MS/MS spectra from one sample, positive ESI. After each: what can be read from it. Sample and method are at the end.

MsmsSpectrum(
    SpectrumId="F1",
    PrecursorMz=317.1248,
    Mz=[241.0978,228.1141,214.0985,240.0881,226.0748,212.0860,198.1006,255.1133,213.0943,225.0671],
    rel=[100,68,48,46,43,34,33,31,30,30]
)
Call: Ion C15H17N4O4+, likely [M+H]+ of C15H16N4O4; structure open. A better scan would help confirm this. Retention 122 s.
Assigned peaks: 198.1006 = C9H14N2O3+•; 214.0985 = C12H12N3O+; 225.0671 = C13H9N2O2+ (loss of C2H8N2O2); 226.0748 = C13H10N2O2+•; 228.1141 = C13H14N3O+ (loss of C2H3NO3); 240.0881 = C14H12N2O2+•; 241.0978 = C14H13N2O2+ (loss of CH4N2O2)

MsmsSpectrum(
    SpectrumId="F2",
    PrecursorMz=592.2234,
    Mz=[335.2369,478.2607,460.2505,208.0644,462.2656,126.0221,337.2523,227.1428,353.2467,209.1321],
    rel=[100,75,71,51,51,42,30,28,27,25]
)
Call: Best ion formula, uncertain: C26H42NO10S2+. Class: Steroids and steroid derivatives. A better scan would help confirm this. Retention 122 s.
Assigned peaks: 126.0221 = C2H8NO3S+; 208.0644 = C7H14NO4S+; 209.1321 = C16H17+; 227.1428 = C16H19O+; 335.2369 = C24H31O+; 337.2523 = C24H33O+; 353.2467 = C24H33O2+; 460.2505 = C23H40O7S+•

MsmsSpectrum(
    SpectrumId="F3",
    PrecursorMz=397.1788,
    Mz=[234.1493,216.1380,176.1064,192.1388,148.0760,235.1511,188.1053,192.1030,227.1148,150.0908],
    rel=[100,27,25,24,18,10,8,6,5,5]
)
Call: Best ion formula, uncertain: C19H29N2O5S+. Retention 128 s.
Assigned peaks: 148.0760 = C9H10NO+; 150.0908 = C9H12NO+; 176.1064 = C11H14NO+; 192.1030 = C11H14NO2+; 192.1388 = C12H18NO+; 216.1380 = C14H18NO+; 234.1493 = C14H20NO2+

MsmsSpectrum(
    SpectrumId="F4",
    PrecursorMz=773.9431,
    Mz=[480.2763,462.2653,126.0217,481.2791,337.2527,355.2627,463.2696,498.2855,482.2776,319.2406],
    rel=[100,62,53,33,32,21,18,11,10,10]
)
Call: Unassigned. Retention 130 s.

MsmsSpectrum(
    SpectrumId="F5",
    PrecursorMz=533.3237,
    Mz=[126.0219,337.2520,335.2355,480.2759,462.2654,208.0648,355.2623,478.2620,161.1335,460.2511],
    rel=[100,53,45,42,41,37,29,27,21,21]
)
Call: Ion C26H49N2O7S+, likely [M+NH4]+ of C26H45NO7S; structure open. Class: Steroids and steroid derivatives. A better scan would help confirm this. Retention 130 s.
Ranked candidates for C26H45NO7S [M+NH4]+: taurohyocholic acid, CC(CCC(=O)NCCS(=O)(=O)O)C1CCC2C3C(O)C(O)C4CC(O)CCC4(C)C3CCC12C: 0.11; CC(CCC(=O)NCCS(=O)(=O)O)C1CCC2C3(O)CCC4CC(O)CCC4(C)C3CC(O)C12C: 0.06; not listed: 0.83
Assigned peaks: 126.0219 = C2H8NO3S+; 161.1335 = C12H17+; 208.0648 = C7H14NO4S+; 355.2623 = C24H35O2+; 460.2511 = C23H40O7S+•; 480.2759 = C26H42NO5S+ (loss of 2 H2O + NH3)

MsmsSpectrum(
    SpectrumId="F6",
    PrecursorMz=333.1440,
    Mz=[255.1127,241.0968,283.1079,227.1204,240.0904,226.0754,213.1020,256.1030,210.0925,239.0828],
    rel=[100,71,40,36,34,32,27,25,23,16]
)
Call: Ion C17H21N2O5+, likely [M+H]+ of C17H20N2O5; structure open. Retention 133 s.
Assigned peaks: 210.0925 = C14H12NO+; 213.1020 = C13H13N2O+; 239.0828 = C14H11N2O2+ (loss of C3H10O3); 240.0904 = C14H12N2O2+•; 241.0968 = C14H13N2O2+ (loss of C3H8O3); 255.1127 = C15H15N2O2+ (loss of C2H6O3); 283.1079 = C16H15N2O3+ (loss of CH6O2)

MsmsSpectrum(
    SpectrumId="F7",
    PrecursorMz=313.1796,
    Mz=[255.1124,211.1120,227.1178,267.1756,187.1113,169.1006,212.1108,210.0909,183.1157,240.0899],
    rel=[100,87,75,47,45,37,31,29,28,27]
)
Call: Ion formula C20H25O3+; adduct and structure open. Much of the strong signal is not assigned to this ion. Retention 135 s.

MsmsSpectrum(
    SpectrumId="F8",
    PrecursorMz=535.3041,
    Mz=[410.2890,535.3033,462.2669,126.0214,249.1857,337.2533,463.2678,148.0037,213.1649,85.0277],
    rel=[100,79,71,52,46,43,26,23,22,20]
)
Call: Ion C25H47N2O8S+, likely [M+H]+ of C25H46N2O8S; structure open. Retention 137 s.
Ranked candidates for C25H46N2O8S [M+H]+: C[N+](C)(C)CC(CC(=O)[O-])OC(=O)CCCCCCCC=CCCCCCC(=O)NCCS(=O)(=O)O (in silico): 0.21; not listed: 0.79
Assigned peaks: 85.0277 = C4H5O2+; 213.1649 = C16H21+; 249.1857 = C16H25O2+; 410.2890 = C23H40NO5+; 535.3033 = C25H47N2O8S+ precursor

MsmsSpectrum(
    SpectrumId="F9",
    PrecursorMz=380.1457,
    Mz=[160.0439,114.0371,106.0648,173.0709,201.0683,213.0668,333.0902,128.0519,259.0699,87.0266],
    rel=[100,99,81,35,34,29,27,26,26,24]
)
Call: By mass alone: 106.0648 C7H8N+. Retention 139 s.

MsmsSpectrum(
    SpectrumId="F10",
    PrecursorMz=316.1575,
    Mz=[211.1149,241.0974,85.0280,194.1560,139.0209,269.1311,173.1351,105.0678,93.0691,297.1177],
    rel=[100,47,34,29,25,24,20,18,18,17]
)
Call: Best ion formula, uncertain: C15H26NO4S+. Retention 139 s.

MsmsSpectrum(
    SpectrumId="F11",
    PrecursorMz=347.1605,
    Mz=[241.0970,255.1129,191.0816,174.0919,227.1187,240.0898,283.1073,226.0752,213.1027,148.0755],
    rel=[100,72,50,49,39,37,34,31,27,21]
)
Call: Ion C18H23N2O5+, likely [M+H]+ of C18H22N2O5; structure open. A better scan would help confirm this. Retention 140 s.
Assigned peaks: 148.0755 = C9H10NO+; 174.0919 = C11H12NO+; 191.0816 = C10H11N2O2+; 213.1027 = C13H13N2O+; 226.0752 = C13H10N2O2+•; 227.1187 = C14H15N2O+; 240.0898 = C14H12N2O2+•; 241.0970 = C14H13N2O2+; 255.1129 = C15H15N2O2+ (loss of C3H8O3); 283.1073 = C16H15N2O3+ (loss of C2H8O2)

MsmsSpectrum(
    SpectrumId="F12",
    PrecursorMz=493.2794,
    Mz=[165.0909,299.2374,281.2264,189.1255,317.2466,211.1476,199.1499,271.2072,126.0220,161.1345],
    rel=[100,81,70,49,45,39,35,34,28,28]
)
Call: Best ion formula, uncertain: C27H41O8+. Retention 142 s.
Assigned peaks: 165.0909 = C10H13O2+; 211.1476 = C16H19+; 271.2072 = C19H27O+; 281.2264 = C21H29+; 299.2374 = C21H31O+; 317.2466 = C21H33O2+

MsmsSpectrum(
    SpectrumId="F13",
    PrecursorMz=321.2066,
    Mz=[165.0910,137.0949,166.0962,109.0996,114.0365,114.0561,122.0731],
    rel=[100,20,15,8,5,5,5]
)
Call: Tentatively 5'-Carboxy-alpha-chromanol, Cc1c(C)c2c(c(C)c1O)CCC(C)(CCCC(C)C(=O)O)O2 (C19H28O4, [M+H]+). A better scan would help confirm this. Retention 144 s.
Ranked candidates for C19H28O4 [M+H]+: 5'-Carboxy-alpha-chromanol, Cc1c(C)c2c(c(C)c1O)CCC(C)(CCCC(C)C(=O)O)O2: 0.56; Cc1c(C)c2c(c(C)c1O)CCC(C)(CCC(=O)OC(C)C)O2: 0.09; not listed: 0.35
Assigned peaks: 165.0910 = C10H13O2+

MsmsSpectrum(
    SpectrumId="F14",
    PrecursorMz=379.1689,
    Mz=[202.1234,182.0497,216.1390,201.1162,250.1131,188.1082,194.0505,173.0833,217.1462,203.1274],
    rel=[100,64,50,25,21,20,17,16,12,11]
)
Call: Ion C19H27N2O4S+, likely [M+H]+ of C19H26N2O4S; structure open. A better scan would help confirm this. Retention 144 s.
Assigned peaks: 173.0833 = C11H11NO+•; 188.1082 = C12H14NO+; 194.0505 = C9H10N2OS+•; 201.1162 = C13H15NO+•; 202.1234 = C13H16NO+; 216.1390 = C14H18NO+; 217.1462 = C14H19NO+•; 250.1131 = C13H18N2OS+•

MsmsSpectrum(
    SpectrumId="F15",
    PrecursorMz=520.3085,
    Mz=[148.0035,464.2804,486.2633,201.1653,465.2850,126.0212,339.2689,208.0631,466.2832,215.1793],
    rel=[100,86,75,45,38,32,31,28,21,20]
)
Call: Unassigned. Retention 144 s.

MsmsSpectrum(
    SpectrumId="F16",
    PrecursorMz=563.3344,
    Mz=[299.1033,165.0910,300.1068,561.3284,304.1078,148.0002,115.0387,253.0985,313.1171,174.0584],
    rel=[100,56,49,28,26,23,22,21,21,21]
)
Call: Best ion formula, uncertain: C27H51N2O8S+. A better scan would help confirm this. Retention 148 s.
Ranked candidates for C27H50N2O8S [M+H]+: C[N+](C)(C)CC(CC(=O)[O-])OC(=O)CCCCCCCC=CCCCCCCCC(=O)NCCS(=O)(=O)O (in silico): 0.11; not listed: 0.89
Assigned peaks: 115.0387 = C5H7O3+; 165.0910 = C10H13O2+; 174.0584 = C7H12NO2S+; 253.0985 = C15H13N2O2+; 304.1078 = C9H22NO8S+

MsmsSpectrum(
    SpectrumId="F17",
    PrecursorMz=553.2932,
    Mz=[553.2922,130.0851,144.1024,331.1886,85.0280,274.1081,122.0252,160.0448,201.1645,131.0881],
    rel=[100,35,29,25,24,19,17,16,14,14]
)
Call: By mass alone: 144.1024 C7H14NO2+, 85.0280 C4H5O2+. Retention 149 s.

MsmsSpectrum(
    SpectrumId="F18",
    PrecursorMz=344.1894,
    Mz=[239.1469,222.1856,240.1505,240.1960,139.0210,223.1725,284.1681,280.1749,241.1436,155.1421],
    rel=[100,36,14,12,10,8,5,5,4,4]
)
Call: Best ion formula, uncertain: C17H30NO4S+. Retention 151 s.
Assigned peaks: 139.0210 = C7H7OS+; 222.1856 = C14H24NO+; 239.1469 = C14H23OS+; 240.1960 = C14H26NO2+; 241.1436 = C13H21O4+; 280.1749 = C16H26NOS+ (loss of CH2O2 + H2O); 284.1681 = C15H26NO2S+ (loss of C2H4O2)

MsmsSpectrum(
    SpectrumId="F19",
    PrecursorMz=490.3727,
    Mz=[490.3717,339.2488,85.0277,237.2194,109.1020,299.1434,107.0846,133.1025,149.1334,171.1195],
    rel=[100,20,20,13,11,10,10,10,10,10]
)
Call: Best ion formula, uncertain: C26H52NO7+. A better scan would help confirm this. Retention 152 s.

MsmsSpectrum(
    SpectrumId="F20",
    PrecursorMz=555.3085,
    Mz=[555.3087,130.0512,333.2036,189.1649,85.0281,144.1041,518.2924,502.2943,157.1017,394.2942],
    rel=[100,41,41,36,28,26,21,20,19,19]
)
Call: Best ion formula, uncertain: C28H47N2O7S+. A better scan would help confirm this. Retention 153 s.
Assigned peaks: 85.0281 = C4H5O2+; 157.1017 = C12H13+; 189.1649 = C14H21+; 333.2036 = C15H29N2O6+; 394.2942 = C23H40NO4+; 502.2943 = C26H46O7S+•; 555.3087 = C28H47N2O7S+ precursor

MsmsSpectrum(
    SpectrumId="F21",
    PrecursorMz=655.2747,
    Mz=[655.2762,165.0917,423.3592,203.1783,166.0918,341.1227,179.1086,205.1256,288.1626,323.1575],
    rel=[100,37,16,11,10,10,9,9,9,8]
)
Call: Best ion formula, uncertain: C36H39N4O8+. Retention 157 s.

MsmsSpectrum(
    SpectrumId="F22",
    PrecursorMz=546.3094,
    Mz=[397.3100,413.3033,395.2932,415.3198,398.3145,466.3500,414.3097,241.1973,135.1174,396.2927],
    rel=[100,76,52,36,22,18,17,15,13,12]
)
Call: Ion formula C27H48NO8S+; adduct and structure open. Another ion of the same compound would help confirm this. Retention 159 s.

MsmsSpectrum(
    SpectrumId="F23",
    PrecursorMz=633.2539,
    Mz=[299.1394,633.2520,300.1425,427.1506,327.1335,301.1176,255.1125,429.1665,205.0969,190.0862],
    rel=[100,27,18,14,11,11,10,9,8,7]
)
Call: Best ion formula, uncertain: C33H37N4O9+. Retention 160 s.
Assigned peaks: 190.0862 = C11H12NO2+; 205.0969 = C11H13N2O2+; 255.1125 = C15H15N2O2+; 299.1394 = C17H19N2O3+; 301.1176 = C16H17N2O4+; 327.1335 = C18H19N2O4+; 427.1506 = C22H23N2O7+; 429.1665 = C22H25N2O7+; 633.2520 = C33H37N4O9+ precursor

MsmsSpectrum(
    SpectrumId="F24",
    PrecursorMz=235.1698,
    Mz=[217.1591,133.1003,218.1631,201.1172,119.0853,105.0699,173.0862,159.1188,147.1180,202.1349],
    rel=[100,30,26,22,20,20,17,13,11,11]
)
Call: Ion C15H23O2+, likely [M+H]+ of C15H22O2; structure open. Retention 160 s.
Assigned peaks: 105.0699 = C8H9+; 119.0853 = C9H11+; 133.1003 = C10H13+; 147.1180 = C11H15+ (loss of C4H8O2); 202.1349 = C14H18O+•; 217.1591 = C15H21O+ (loss of H2O)

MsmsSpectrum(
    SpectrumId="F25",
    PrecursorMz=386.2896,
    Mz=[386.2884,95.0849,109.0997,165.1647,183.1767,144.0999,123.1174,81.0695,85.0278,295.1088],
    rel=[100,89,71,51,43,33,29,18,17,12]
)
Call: Best ion formula, uncertain: C21H40NO5+. A better scan would help confirm this. Retention 162 s.

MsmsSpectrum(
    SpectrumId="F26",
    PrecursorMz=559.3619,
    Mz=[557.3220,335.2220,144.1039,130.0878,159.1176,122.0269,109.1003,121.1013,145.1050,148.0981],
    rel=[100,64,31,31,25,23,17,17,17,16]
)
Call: Best ion formula, uncertain: C33H51O7+. A better scan would help confirm this. Retention 164 s.

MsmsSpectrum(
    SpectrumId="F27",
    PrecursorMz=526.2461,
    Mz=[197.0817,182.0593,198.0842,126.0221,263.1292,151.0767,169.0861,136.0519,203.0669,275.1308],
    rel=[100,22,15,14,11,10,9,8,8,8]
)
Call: Unassigned. Retention 167 s.

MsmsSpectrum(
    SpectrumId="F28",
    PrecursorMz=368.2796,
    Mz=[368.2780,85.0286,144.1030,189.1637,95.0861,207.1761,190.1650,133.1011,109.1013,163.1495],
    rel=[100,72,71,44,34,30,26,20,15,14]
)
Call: Best ion formula, uncertain: C21H38NO4+. Retention 171 s.

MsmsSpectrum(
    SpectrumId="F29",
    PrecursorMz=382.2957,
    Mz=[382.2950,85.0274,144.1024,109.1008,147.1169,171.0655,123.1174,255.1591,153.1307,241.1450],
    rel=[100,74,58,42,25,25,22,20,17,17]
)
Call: Ion formula C22H40NO4+; adduct and structure open. Retention 171 s.
Assigned peaks: 109.1008 = C8H13+; 123.1174 = C9H15+; 144.1024 = C7H14NO2+; 147.1169 = C11H15+; 171.0655 = C8H11O4+; 241.1450 = C13H21O4+; 255.1591 = C14H23O4+; 382.2950 = C22H40NO4+ precursor

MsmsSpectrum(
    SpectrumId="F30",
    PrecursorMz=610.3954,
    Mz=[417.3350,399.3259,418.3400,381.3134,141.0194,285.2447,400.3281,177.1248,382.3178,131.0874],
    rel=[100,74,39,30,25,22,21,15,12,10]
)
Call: Best ion formula, uncertain: C33H56NO9+. Retention 175 s.
Assigned peaks: 141.0194 = C6H5O4+; 285.2447 = C20H31N+•; 381.3134 = C27H41O+; 399.3259 = C27H43O2+; 417.3350 = C27H45O3+

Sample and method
Sample origin: Mus musculus
Mass spectrometer: impact
Material: feces
Genotype: ApoE knockout
Study: ApoE-Knockout Mice Hypoxia Antibiotics
Tags: Fecal, Mouse, Hypoxia
Accession: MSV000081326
